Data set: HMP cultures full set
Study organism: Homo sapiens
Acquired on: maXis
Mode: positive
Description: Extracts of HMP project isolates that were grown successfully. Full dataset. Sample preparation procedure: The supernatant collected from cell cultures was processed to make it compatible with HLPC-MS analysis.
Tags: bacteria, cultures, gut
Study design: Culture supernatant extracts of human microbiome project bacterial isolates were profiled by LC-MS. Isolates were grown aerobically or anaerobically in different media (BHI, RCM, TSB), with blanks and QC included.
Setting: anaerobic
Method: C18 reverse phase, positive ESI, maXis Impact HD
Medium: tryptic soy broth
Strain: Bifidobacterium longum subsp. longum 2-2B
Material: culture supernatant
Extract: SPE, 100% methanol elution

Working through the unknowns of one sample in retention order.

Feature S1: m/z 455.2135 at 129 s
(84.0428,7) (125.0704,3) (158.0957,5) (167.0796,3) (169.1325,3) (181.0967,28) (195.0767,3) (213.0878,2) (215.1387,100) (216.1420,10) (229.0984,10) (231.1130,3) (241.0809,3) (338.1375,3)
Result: Ion C20H31N4O8+, likely [M+H]+ of C20H30N4O8; structure open. Estimated probability 0.84.
Structure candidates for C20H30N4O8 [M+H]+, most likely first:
- 21% CC(C)C(NC(=O)C1CCCN1C(=O)C(CCC(=O)O)NC(=O)C1CCC(=O)N1)C(=O)O (in silico)
- 79% other
Peaks:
- 158.0957: C11H12N+
- 181.0967: C9H13N2O2+
- 215.1387: C10H19N2O3+

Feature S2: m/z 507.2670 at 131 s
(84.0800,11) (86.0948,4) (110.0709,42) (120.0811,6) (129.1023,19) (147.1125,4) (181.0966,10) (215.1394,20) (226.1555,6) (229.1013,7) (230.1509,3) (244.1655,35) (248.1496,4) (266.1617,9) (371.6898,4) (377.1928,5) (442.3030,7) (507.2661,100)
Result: Small ions: 120.0811 C8H10N+, 84.0800 C5H10N+. Often a marker: 84.0800 (lysine or pipecolate immonium); isomers are possible. Tentative formulas, best first: C24H40N2NaO8+, score 0.12. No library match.

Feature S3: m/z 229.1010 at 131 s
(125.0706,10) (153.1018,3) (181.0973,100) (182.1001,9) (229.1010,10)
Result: Tentatively cyclo(methionylpropyl), CSCCC1NC(=O)C2CCCN2C1=O or a related isomer (C10H16N2O2S, [M+H]+). Estimated probability 0.60.
Structure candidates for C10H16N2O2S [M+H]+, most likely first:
- 60% cyclo(methionylpropyl), CSCCC1NC(=O)C2CCCN2C1=O
- 40% other
Peaks:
- 125.0706: C6H9N2O+
- 181.0973: C9H13N2O2+ (CH4S lost)
- 229.1010: precursor

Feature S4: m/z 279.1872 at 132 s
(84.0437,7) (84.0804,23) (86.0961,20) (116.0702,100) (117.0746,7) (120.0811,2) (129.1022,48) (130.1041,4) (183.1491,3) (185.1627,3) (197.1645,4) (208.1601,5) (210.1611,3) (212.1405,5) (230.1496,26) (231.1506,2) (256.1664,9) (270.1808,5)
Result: Tentative composition C19H23N2+. This scan alone may not settle the call. Some main peaks are unassigned, so the spectrum may be mixed.

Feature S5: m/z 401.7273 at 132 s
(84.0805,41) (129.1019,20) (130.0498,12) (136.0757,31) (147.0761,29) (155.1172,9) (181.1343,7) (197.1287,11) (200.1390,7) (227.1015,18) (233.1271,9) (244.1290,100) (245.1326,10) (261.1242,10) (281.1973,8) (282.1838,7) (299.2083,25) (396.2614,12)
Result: Small ions: 130.0498 C5H8NO3+, 84.0805 C5H10N+. Often a marker: 84.0805 (lysine or pipecolate immonium); isomers are possible. No confident formula. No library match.

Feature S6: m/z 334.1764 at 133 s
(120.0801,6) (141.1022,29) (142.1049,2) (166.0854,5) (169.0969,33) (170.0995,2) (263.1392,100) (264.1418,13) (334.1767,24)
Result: [M+H]+ of C17H23N3O4; probably Ala-Pro-Phe, CC(N)C(=O)N1CCCC1C(=O)NC(Cc1ccccc1)C(=O)O or a near isomer. Class: Polypeptides. Estimated probability 0.75.
Structure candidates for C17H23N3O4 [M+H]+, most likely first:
- 75% Ala-Pro-Phe, CC(N)C(=O)N1CCCC1C(=O)NC(Cc1ccccc1)C(=O)O
- 25% other
Peaks:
- 120.0801: C8H10N+
- 141.1022: C7H13N2O+
- 166.0854: C9H12NO2+
- 169.0969: C8H13N2O2+
- 263.1392: C14H19N2O3+ (C3H5NO lost)
- 334.1767: precursor

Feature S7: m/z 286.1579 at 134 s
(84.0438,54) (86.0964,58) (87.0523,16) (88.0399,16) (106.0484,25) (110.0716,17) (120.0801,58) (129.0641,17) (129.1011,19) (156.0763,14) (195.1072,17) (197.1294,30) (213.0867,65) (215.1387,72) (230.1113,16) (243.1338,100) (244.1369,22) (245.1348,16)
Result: Small ions: 120.0801 C8H10N+, 106.0484 C3H8NO3+, 88.0399 C3H6NO2+, 86.0964 C5H12N+, 84.0438 C4H6NO+. Often a marker: 120.0801 (phenylalanine immonium), 86.0964 (leucine or isoleucine immonium), 84.0438 (glutamate or glutamine fragment); isomers are possible. No confident formula. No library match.

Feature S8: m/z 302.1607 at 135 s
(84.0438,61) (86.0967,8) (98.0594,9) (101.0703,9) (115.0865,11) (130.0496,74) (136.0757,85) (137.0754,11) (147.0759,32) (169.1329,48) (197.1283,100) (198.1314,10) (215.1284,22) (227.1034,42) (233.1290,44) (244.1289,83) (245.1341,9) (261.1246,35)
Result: Small ions: 130.0496 C5H8NO3+, 115.0865 C5H11N2O+, 101.0703 C4H9N2O+, 86.0967 C5H12N+, 84.0438 C4H6NO+. Often a marker: 84.0438 (glutamate or glutamine fragment); isomers are possible. No confident formula. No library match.

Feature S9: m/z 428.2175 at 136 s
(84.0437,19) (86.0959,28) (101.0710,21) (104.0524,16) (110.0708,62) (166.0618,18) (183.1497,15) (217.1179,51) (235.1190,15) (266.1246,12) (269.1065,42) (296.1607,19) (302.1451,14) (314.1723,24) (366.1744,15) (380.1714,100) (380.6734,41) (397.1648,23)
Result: Small ions: 101.0710 C4H9N2O+, 86.0959 C5H12N+, 84.0437 C4H6NO+. Often a marker: 86.0959 (leucine or isoleucine immonium), 84.0437 (glutamate or glutamine fragment); isomers are possible. No confident formula. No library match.

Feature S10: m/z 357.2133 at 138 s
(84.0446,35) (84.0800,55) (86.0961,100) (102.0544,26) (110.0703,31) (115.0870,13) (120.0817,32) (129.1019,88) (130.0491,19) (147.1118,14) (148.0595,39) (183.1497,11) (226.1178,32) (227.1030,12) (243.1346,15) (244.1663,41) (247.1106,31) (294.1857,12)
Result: Tentative composition C16H29N4O5+. Estimated probability 0.84.
Peaks:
- 84.0446: C4H6NO+
- 84.0800: C5H10N+
- 86.0961: C5H12N+
- 102.0544: C4H8NO2+
- 110.0703: C5H8N3+
- 115.0870: C5H11N2O+
- 129.1019: C6H13N2O+
- 130.0491: C5H8NO3+
- 147.1118: C6H15N2O2+
- 148.0595: C5H10NO4+
- 183.1497: C10H19N2O+
- 226.1178: C10H16N3O3+
- 227.1030: C10H15N2O4+
- 243.1346: C11H19N2O4+

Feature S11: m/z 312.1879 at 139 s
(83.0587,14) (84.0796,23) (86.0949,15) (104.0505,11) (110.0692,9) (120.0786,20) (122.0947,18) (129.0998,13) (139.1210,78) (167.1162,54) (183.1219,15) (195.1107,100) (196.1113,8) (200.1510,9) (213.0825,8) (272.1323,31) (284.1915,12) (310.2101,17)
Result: Neutral losses: CO to 284.1915. Small ions: 86.0949 C5H12N+, 84.0796 C5H10N+. Often a marker: 84.0796 (lysine or pipecolate immonium); isomers are possible. No confident formula. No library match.

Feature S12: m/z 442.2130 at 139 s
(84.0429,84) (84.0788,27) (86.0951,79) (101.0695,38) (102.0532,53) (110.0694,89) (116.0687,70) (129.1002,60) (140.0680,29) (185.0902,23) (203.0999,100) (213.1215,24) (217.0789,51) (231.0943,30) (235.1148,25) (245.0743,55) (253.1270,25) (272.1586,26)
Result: Small ions: 101.0695 C4H9N2O+, 86.0951 C5H12N+. Often a marker: 86.0951 (leucine or isoleucine immonium); isomers are possible. No confident formula. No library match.

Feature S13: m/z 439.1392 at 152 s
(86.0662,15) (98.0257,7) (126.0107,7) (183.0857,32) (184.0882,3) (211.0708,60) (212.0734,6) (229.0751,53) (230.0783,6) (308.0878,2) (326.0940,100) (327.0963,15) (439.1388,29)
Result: Tentative formulas, best first: C21H25N2NaO5P+, score 0.15. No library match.

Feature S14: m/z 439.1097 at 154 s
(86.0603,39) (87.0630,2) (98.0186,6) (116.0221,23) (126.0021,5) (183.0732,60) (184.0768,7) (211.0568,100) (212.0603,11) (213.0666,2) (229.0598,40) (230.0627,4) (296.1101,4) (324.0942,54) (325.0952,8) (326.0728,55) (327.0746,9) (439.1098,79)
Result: Small ions: 86.0603 C4H8NO+. Tentative formulas, best first: C20H20N2NaO8+, score 0.10. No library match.

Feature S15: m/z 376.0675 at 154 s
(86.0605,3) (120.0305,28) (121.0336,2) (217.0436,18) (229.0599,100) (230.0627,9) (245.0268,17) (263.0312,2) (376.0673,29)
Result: Tentative formulas, best first: C15H14ClF3N3O3+, score 0.15. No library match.

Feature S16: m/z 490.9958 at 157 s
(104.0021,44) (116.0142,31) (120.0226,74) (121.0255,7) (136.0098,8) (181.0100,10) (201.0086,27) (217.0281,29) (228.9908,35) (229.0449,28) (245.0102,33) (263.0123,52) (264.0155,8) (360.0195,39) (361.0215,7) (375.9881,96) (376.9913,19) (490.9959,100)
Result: Reads as calcium adduct ion (CaC14H12N4O12Na+). Estimated probability 0.51.

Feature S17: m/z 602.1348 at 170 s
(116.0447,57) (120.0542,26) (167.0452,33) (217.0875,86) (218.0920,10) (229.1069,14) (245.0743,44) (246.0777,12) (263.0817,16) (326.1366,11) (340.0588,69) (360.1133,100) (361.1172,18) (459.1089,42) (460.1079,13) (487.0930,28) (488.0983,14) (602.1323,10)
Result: No confident formula. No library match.

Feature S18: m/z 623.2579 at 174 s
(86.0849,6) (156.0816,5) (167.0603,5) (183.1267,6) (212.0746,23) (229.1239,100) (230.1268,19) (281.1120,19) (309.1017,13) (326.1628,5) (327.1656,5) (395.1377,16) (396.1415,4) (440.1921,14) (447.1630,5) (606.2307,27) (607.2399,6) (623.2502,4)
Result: Neutral losses: NH3 to 606.2307. Tentative formulas, best first: C28H44N2NaO10S+, score 0.08. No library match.

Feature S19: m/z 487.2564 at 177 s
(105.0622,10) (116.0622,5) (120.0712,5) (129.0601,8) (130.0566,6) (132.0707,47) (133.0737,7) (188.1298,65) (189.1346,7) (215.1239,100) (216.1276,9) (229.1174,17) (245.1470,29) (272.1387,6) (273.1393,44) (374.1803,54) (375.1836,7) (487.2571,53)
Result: Tentative composition C25H35N4O6+. This scan alone may not settle the call.

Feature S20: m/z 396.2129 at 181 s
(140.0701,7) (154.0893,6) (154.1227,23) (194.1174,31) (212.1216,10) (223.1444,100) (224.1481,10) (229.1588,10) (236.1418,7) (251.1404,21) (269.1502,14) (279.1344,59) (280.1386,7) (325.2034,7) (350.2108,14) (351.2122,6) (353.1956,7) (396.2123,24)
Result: Ion C19H30N3O6+, likely [M+H]+ of C19H29N3O6; structure open. This scan alone may not settle the call. Estimated probability 0.71.
Peaks:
- 140.0701: C7H10NO2+
- 154.1227: C9H16NO+
- 194.1174: C11H16NO2+
- 223.1444: C12H19N2O2+
- 229.1588: C16H21O+
- 236.1418: C17H18N+
- 269.1502: C13H21N2O4+
- 279.1344: C14H19N2O4+
- 396.2123: precursor

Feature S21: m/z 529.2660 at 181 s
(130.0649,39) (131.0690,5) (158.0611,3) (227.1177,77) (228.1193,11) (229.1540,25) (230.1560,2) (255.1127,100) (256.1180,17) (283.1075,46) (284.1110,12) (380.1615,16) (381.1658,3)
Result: Tentative composition C27H37N4O7+. This ion alone may not settle the call. Estimated probability 0.89.
Peaks:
- 130.0649: C9H8N+
- 227.1177: C14H15N2O+
- 229.1540: C11H21N2O3+
- 255.1127: C15H15N2O2+
- 283.1075: C16H15N2O3+

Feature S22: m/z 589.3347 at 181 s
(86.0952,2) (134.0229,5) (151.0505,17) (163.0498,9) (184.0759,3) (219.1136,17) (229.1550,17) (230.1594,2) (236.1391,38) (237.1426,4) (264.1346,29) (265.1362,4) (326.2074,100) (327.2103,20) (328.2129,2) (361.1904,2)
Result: Ion C29H45N6O7+, likely [M+H]+ of C29H44N6O7; structure open. Estimated probability 0.85.
Peaks:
- 134.0229: C7H4NO2+
- 151.0505: C7H7N2O2+
- 163.0498: C8H7N2O2+
- 219.1136: C12H15N2O2+
- 229.1550: C11H21N2O3+
- 236.1391: C12H18N3O2+
- 264.1346: C13H18N3O3+
- 326.2074: C16H28N3O4+

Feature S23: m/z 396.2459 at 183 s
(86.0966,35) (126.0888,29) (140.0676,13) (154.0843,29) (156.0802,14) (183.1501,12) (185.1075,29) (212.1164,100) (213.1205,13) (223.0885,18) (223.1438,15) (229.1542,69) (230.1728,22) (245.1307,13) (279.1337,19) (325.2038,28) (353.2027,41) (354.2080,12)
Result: Small ions: 156.0802 C11H10N+, 86.0966 C5H12N+. Often a marker: 86.0966 (leucine or isoleucine immonium); isomers are possible. No confident formula. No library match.

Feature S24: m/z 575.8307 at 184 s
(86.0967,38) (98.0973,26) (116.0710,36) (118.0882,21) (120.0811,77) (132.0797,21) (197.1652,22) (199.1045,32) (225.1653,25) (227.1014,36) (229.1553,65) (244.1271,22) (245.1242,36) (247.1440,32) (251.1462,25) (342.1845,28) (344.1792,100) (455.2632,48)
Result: Small ions: 120.0811 C8H10N+, 116.0710 C5H10NO2+, 98.0973 C6H12N+, 86.0967 C5H12N+. Often a marker: 120.0811 (phenylalanine immonium), 86.0967 (leucine or isoleucine immonium); isomers are possible. No confident formula. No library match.

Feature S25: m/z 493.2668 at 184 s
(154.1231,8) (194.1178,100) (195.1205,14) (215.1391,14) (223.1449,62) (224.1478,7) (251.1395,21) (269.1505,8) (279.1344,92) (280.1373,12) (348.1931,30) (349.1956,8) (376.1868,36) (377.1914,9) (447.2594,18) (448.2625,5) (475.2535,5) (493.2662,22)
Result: Ion C24H37N4O7+, likely [M+H]+ of C24H36N4O7; structure open. Estimated probability 0.87.
Peaks:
- 154.1231: C9H16NO+
- 194.1178: C11H16NO2+
- 215.1391: C10H19N2O3+
- 223.1449: C12H19N2O2+
- 251.1395: C13H19N2O3+
- 269.1505: C13H21N2O4+
- 279.1344: C14H19N2O4+
- 376.1868: C19H26N3O5+
- 447.2594: C23H35N4O5+ (CH2O2 lost)
- 475.2535: C24H35N4O6+ (H2O lost)
- 493.2662: precursor
